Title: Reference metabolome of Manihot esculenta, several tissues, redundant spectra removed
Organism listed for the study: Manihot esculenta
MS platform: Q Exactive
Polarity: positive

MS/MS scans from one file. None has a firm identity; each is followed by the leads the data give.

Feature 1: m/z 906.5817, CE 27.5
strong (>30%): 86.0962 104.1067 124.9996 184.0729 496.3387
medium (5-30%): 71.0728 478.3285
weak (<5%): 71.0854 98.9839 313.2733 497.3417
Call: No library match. No confident formula. By mass alone: 104.1067 C5H14NO+, 86.0962 C5H12N+. Possible markers: 104.1067 (choline).

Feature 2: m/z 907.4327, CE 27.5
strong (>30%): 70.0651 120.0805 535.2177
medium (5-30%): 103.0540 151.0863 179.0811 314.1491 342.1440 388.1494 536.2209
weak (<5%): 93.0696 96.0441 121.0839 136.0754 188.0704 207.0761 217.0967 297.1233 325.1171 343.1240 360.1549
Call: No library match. No confident formula. By mass alone: 151.0863 C8H11N2O+, 120.0805 C8H10N+, 103.0540 C8H7+, 70.0651 C4H8N+. Possible markers: 120.0805 (phenylalanine immonium), 70.0651 (proline immonium).

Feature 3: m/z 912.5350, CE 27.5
strong (>30%): 337.2729
medium (5-30%): 67.0543 69.0698 79.0541 81.0697 83.0853 93.0697 95.0853 109.1010 338.2760 478.2914
weak (<5%): 91.0540 97.1009 105.0697 107.0852 119.0854 121.1009 123.1167 133.1010 135.1166 147.1167 306.2784
Call: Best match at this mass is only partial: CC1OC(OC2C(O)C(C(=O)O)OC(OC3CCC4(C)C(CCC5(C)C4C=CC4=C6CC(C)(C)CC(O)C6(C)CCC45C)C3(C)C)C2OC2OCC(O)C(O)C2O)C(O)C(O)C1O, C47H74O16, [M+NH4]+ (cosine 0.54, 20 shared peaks). No confident formula. By mass alone: 109.1010 C8H13+, 95.0853 C7H11+, 93.0697 C7H9+, 83.0853 C6H11+, 81.0697 C6H9+, 79.0541 C6H7+, 69.0698 C5H9+, 67.0543 C5H7+.

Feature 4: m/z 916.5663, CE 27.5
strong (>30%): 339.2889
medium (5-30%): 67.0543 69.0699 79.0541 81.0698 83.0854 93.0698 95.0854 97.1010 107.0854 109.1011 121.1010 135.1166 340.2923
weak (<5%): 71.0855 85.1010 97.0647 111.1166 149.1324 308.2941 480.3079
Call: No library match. No confident formula. By mass alone: 135.1166 C10H15+, 121.1010 C9H13+, 109.1011 C8H13+, 107.0854 C8H11+, 97.1010 C7H13+, 95.0854 C7H11+, 93.0698 C7H9+, 83.0854 C6H11+, 81.0698 C6H9+, 79.0541 C6H7+, 69.0699 C5H9+, 67.0543 C5H7+.

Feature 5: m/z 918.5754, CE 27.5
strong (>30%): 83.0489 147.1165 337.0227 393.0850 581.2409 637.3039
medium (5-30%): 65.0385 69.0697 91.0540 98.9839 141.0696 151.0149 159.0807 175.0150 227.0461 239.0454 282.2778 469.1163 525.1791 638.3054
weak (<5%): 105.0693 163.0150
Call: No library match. No confident formula. By mass alone: 147.1165 C11H15+, 141.0696 C11H9+, 91.0540 C7H7+, 83.0489 C5H7O+, 69.0697 C5H9+, 65.0385 C5H5+.

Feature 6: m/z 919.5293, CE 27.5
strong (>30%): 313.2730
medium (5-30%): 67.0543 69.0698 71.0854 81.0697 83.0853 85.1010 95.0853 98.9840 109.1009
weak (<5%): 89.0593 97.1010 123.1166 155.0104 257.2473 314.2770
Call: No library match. No confident formula. By mass alone: 109.1009 C8H13+, 95.0853 C7H11+, 85.1010 C6H13+, 83.0853 C6H11+, 81.0697 C6H9+, 71.0854 C5H11+, 69.0698 C5H9+, 67.0543 C5H7+.

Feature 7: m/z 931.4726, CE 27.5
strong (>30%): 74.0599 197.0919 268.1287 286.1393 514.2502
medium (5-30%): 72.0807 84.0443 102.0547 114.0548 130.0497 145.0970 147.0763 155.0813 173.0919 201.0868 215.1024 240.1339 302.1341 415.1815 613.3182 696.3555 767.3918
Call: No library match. No confident formula. By mass alone: 173.0919 C7H13N2O3+, 155.0813 C7H11N2O2+, 147.0763 C5H11N2O3+, 145.0970 C6H13N2O2+, 130.0497 C5H8NO3+, 114.0548 C5H8NO2+, 102.0547 C4H8NO2+, 84.0443 C4H6NO+, 74.0599 C3H8NO+, 72.0807 C4H10N+.

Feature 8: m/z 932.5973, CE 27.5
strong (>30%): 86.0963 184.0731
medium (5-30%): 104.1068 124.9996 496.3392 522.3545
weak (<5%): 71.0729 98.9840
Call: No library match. No confident formula. By mass alone: 104.1068 C5H14NO+, 86.0963 C5H12N+.

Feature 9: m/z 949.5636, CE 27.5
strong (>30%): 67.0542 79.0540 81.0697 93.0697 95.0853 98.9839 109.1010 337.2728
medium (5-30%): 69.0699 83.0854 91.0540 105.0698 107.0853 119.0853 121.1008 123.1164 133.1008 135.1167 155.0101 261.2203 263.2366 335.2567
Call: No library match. No confident formula. By mass alone: 135.1167 C10H15+, 133.1008 C10H13+, 123.1164 C9H15+, 121.1008 C9H13+, 119.0853 C9H11+, 109.1010 C8H13+, 107.0853 C8H11+, 105.0698 C8H9+, 95.0853 C7H11+, 93.0697 C7H9+, 91.0540 C7H7+, 83.0854 C6H11+, 81.0697 C6H9+, 79.0540 C6H7+, 69.0699 C5H9+, 67.0542 C5H7+. Possible markers: 91.0540 (benzyl or tropylium).

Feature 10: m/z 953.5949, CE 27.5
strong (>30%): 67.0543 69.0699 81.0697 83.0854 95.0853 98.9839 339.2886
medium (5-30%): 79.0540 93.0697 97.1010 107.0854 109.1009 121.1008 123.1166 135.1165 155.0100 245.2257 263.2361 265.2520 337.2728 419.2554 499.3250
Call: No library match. No confident formula. By mass alone: 135.1165 C10H15+, 123.1166 C9H15+, 121.1008 C9H13+, 109.1009 C8H13+, 107.0854 C8H11+, 97.1010 C7H13+, 95.0853 C7H11+, 93.0697 C7H9+, 83.0854 C6H11+, 81.0697 C6H9+, 79.0540 C6H7+, 69.0699 C5H9+, 67.0543 C5H7+.

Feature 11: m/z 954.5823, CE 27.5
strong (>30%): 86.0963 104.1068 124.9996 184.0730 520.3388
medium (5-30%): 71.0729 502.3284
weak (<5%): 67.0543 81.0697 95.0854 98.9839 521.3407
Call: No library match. No confident formula. By mass alone: 104.1068 C5H14NO+, 86.0963 C5H12N+. Possible markers: 104.1068 (choline).

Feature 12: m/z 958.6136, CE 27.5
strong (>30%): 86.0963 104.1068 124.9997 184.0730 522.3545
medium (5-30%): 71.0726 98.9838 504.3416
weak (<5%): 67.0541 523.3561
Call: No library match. No confident formula. By mass alone: 104.1068 C5H14NO+, 86.0963 C5H12N+. Possible markers: 104.1068 (choline).

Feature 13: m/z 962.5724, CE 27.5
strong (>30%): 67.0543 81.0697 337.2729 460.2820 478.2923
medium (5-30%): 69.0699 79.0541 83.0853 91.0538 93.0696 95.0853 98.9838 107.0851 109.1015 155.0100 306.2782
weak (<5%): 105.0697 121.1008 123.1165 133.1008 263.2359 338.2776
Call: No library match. No confident formula. By mass alone: 109.1015 C8H13+, 107.0851 C8H11+, 95.0853 C7H11+, 93.0696 C7H9+, 91.0538 C7H7+, 83.0853 C6H11+, 81.0697 C6H9+, 79.0541 C6H7+, 69.0699 C5H9+, 67.0543 C5H7+.

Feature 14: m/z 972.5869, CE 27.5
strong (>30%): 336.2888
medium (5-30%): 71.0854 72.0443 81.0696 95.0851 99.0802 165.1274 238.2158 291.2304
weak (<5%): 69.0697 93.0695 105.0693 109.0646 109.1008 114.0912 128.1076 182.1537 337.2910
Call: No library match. No confident formula. By mass alone: 165.1274 C11H17O+, 99.0802 C6H11O+, 95.0851 C7H11+, 81.0696 C6H9+, 72.0443 C3H6NO+, 71.0854 C5H11+.

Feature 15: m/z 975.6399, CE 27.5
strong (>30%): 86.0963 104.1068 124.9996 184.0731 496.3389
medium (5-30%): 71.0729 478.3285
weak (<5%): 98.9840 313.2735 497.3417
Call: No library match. No confident formula. By mass alone: 104.1068 C5H14NO+, 86.0963 C5H12N+. Possible markers: 104.1068 (choline).

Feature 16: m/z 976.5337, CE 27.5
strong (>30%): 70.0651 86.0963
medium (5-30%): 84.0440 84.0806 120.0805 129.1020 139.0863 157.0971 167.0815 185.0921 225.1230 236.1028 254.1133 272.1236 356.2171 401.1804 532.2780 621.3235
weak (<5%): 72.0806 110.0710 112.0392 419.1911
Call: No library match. No confident formula. By mass alone: 167.0815 C8H11N2O2+, 157.0971 C7H13N2O2+, 139.0863 C7H11N2O+, 129.1020 C6H13N2O+, 120.0805 C8H10N+, 86.0963 C5H12N+, 84.0806 C5H10N+, 84.0440 C4H6NO+, 70.0651 C4H8N+. Possible markers: 120.0805 (phenylalanine immonium), 86.0963 (leucine or isoleucine immonium), 70.0651 (proline immonium).

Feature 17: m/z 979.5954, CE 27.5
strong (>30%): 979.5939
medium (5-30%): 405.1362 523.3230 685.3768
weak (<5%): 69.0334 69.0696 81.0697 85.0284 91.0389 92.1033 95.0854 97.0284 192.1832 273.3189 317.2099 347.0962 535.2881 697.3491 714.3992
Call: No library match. No confident formula. By mass alone: 97.0284 C5H5O2+, 95.0854 C7H11+, 91.0389 C3H7O3+, 85.0284 C4H5O2+, 81.0697 C6H9+, 69.0696 C5H9+, 69.0334 C4H5O+.

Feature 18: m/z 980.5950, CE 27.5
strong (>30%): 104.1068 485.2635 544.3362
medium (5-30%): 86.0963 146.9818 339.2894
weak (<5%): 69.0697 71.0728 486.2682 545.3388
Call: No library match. No confident formula. By mass alone: 104.1068 C5H14NO+, 86.0963 C5H12N+. Possible markers: 104.1068 (choline), 86.0963 (leucine or isoleucine immonium).

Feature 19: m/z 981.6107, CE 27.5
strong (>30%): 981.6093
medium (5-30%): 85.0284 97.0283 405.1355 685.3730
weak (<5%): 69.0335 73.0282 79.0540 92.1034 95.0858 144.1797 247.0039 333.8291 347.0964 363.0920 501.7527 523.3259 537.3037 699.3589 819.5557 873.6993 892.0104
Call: Ion formula probably C48H89N2O18+. Estimated probability 0.51.
Peak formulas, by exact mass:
m/z 69.0335 C4H5O+
m/z 73.0282 C3H5O2+
m/z 79.0540 C6H7+
m/z 85.0284 C4H5O2+
m/z 95.0858 C7H11+
m/z 97.0283 C5H5O2+
m/z 247.0039 C3H7N2O11+
m/z 347.0964 C14H19O10+
m/z 685.3730 C30H57N2O15+
m/z 819.5557 C42H79N2O13+
m/z 981.6093 precursor

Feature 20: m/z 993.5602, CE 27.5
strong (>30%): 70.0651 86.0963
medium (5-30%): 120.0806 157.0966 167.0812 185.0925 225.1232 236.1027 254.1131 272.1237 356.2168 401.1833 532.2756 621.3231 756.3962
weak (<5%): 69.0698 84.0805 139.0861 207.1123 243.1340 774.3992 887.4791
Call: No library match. No confident formula. By mass alone: 167.0812 C8H11N2O2+, 157.0966 C7H13N2O2+, 120.0806 C8H10N+, 86.0963 C5H12N+, 70.0651 C4H8N+. Possible markers: 120.0806 (phenylalanine immonium), 86.0963 (leucine or isoleucine immonium), 70.0651 (proline immonium).

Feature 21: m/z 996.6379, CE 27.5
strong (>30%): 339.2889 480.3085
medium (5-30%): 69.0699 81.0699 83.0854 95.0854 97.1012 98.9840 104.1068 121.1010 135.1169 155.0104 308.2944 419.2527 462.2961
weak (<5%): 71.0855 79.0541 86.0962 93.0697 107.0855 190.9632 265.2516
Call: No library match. No confident formula. By mass alone: 135.1169 C10H15+, 121.1010 C9H13+, 104.1068 C5H14NO+, 97.1012 C7H13+, 95.0854 C7H11+, 83.0854 C6H11+, 81.0699 C6H9+, 69.0699 C5H9+. Possible markers: 104.1068 (choline).

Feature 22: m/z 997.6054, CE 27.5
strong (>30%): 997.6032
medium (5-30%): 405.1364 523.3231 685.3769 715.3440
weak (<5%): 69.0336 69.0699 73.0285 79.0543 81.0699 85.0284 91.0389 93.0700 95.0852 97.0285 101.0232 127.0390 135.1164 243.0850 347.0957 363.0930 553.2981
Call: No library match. No confident formula. By mass alone: 135.1164 C10H15+, 127.0390 C6H7O3+, 101.0232 C4H5O3+, 97.0285 C5H5O2+, 95.0852 C7H11+, 93.0700 C7H9+, 91.0389 C3H7O3+, 85.0284 C4H5O2+, 81.0699 C6H9+, 79.0543 C6H7+, 73.0285 C3H5O2+, 69.0699 C5H9+, 69.0336 C4H5O+.

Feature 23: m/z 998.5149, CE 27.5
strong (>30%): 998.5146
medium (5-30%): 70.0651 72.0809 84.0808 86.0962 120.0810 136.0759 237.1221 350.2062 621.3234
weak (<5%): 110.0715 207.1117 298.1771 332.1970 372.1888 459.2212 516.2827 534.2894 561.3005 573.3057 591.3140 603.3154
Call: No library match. No confident formula. By mass alone: 136.0759 C8H10NO+, 120.0810 C8H10N+, 86.0962 C5H12N+, 84.0808 C5H10N+, 72.0809 C4H10N+, 70.0651 C4H8N+. Possible markers: 136.0759 (tyrosine immonium), 120.0810 (phenylalanine immonium), 86.0962 (leucine or isoleucine immonium).
